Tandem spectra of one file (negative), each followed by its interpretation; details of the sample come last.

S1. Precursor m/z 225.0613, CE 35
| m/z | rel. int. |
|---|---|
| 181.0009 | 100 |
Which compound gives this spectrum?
Ion formula probably C7H13O8-. This scan alone may not settle the call. Much of the strong signal is not assigned to this ion. The spectrum may be mixed. Observed at 19.0 min.

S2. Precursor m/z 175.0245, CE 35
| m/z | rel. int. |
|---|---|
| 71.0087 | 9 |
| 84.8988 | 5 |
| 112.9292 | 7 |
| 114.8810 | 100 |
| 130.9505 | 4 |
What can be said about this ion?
Ion formula probably C6H7O6-. This scan alone may not settle the call. Much of the strong signal is not assigned to this ion. Observed at 19.0 min.

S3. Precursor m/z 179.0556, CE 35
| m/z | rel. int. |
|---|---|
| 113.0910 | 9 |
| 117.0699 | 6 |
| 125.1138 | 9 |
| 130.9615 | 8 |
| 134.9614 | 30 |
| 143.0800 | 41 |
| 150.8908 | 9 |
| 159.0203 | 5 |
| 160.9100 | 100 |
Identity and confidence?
Ion formula probably C6H11O6-. This scan alone may not settle the call. Much of the strong signal is not assigned to this ion. The spectrum may be mixed. Observed at 19.0 min.

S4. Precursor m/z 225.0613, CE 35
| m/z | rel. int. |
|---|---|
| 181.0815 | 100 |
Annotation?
Ion formula probably C7H13O8-. This scan alone may not settle the call. Much of the strong signal is not assigned to this ion. Observed at 19.0 min.

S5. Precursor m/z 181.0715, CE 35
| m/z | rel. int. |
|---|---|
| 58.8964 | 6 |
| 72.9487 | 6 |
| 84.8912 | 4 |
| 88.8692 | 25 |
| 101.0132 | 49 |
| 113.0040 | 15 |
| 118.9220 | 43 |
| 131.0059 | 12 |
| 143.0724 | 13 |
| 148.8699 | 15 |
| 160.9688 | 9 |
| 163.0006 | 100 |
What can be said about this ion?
Ion formula C6H13O6-; adduct and structure open. This scan alone may not settle the call. Much of the strong signal is not assigned to this ion. The spectrum may be mixed. Observed at 19.0 min.

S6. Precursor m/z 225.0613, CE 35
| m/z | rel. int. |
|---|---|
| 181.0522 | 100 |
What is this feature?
Ion formula C7H13O8-; adduct and structure open. This scan alone may not settle the call. Much of the strong signal is not assigned to this ion. The spectrum may be mixed. Observed at 19.1 min.

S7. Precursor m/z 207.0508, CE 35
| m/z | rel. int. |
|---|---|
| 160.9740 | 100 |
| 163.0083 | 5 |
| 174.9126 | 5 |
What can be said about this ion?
Ion formula probably C7H11O7-. Another ion of the same compound would help confirm this. Much of the strong signal is not assigned to this ion. Observed at 19.1 min.

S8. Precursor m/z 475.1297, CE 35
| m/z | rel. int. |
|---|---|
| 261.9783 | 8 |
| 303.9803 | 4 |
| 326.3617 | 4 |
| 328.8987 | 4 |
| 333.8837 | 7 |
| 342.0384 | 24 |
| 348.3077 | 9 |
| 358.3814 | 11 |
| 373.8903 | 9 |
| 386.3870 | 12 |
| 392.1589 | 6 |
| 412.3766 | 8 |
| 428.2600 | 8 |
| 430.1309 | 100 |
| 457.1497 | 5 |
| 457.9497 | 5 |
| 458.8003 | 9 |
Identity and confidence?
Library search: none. Formula candidates: C24H22F3N2O3S- 0.17. Observed at 19.1 min.

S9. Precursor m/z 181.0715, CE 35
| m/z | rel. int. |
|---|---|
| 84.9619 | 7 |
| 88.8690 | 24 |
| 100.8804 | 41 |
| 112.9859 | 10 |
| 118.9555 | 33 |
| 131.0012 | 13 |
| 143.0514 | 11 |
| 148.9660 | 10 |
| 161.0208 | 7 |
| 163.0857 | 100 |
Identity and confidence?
Ion formula probably C6H13O6-. Much of the strong signal is not assigned to this ion. Observed at 19.2 min.

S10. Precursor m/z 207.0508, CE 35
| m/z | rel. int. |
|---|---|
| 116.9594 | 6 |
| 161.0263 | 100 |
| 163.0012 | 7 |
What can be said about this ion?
Ion formula probably C7H11O7-. Another ion of the same compound would help confirm this. Much of the strong signal is not assigned to this ion. The spectrum may be mixed. Observed at 19.2 min.

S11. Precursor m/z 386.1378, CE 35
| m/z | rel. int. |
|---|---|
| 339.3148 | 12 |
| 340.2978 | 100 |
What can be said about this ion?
Ion formula probably C14H25O12-. The selected precursor is its M+1 isotope peak. Observed at 19.2 min.

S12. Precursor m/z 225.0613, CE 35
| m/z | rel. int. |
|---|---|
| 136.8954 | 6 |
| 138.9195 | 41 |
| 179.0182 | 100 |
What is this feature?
Ion formula probably C7H13O8-. This scan alone may not settle the call. Observed at 19.2 min.

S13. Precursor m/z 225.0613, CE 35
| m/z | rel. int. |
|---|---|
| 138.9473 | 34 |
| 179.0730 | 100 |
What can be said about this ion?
Ion formula probably C7H13O8-. This scan alone may not settle the call. Much of the strong signal is not assigned to this ion. The spectrum may be mixed. Observed at 19.3 min.

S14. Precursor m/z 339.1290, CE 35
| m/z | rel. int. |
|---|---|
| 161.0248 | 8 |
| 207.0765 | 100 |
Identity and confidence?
Ion formula probably C13H23O10-. Another ion of the same compound would help confirm this. Much of the strong signal is not assigned to this ion. Observed at 19.3 min.

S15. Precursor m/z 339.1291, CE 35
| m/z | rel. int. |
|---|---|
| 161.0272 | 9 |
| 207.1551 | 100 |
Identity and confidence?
Ion formula probably C13H23O10-. Another ion of the same compound would help confirm this. Much of the strong signal is not assigned to this ion. Observed at 19.4 min.

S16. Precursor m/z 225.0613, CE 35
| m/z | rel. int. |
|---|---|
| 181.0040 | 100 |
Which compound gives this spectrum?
Ion formula probably C7H13O8-. This scan alone may not settle the call. Much of the strong signal is not assigned to this ion. The spectrum may be mixed. Observed at 19.6 min.

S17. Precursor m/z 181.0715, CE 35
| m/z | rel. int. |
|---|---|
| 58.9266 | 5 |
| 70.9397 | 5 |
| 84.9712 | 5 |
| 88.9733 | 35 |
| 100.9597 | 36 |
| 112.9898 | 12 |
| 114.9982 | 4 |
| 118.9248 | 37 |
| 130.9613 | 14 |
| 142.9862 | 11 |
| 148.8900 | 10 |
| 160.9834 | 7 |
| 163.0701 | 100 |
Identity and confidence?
Ion formula probably C6H13O6-. Much of the strong signal is not assigned to this ion. The spectrum may be mixed. Observed at 19.7 min.

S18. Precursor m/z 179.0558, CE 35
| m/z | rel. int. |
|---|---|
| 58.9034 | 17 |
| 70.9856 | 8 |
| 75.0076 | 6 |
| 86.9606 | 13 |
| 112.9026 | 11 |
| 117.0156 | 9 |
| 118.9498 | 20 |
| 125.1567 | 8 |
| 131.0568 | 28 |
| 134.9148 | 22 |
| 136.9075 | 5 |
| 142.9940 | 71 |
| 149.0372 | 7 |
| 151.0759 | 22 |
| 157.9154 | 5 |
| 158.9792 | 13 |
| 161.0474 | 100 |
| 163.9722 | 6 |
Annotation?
Ion C6H11O6-, likely [M-H]- of C6H12O6; structure open. Much of the strong signal is not assigned to this ion. Observed at 19.7 min.

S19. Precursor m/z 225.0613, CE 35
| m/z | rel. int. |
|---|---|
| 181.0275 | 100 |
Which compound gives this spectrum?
Ion formula probably C7H13O8-. This scan alone may not settle the call. Much of the strong signal is not assigned to this ion. Observed at 19.7 min.

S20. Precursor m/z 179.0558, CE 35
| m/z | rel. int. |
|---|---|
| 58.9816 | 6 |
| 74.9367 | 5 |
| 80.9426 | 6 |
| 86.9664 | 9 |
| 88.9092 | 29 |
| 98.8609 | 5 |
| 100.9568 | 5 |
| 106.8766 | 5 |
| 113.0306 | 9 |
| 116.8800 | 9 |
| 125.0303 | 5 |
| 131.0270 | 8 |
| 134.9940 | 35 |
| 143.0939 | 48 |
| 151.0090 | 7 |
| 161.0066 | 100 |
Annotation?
Ion formula probably C6H11O6-. Much of the strong signal is not assigned to this ion. The spectrum may be mixed. Observed at 19.7 min.

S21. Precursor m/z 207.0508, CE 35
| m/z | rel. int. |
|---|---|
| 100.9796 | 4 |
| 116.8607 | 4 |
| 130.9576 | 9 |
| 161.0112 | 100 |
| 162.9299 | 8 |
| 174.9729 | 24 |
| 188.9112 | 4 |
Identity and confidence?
Ion formula C7H11O7-; adduct and structure open. Another ion of the same compound would help confirm this. Much of the strong signal is not assigned to this ion. The spectrum may be mixed. Observed at 19.8 min.

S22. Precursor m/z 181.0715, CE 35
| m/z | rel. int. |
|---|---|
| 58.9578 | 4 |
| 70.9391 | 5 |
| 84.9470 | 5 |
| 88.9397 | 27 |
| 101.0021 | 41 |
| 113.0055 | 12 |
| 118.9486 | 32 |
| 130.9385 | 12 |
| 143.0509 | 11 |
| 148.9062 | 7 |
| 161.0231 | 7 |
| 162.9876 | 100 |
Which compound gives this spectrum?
Ion formula C6H13O6-; adduct and structure open. This scan alone may not settle the call. Much of the strong signal is not assigned to this ion. The spectrum may be mixed. Observed at 19.8 min.

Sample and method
Listed for the study as a whole: Petroselinum crispum, blank sample
Mass spectrometer: LTQ-FT (Thermo Fisher Scientific)
Sample: organism: Petroselinum crispum; cultivar: Paramount; tissue: shoot
Study: LC-MS analysis of parsley
Repository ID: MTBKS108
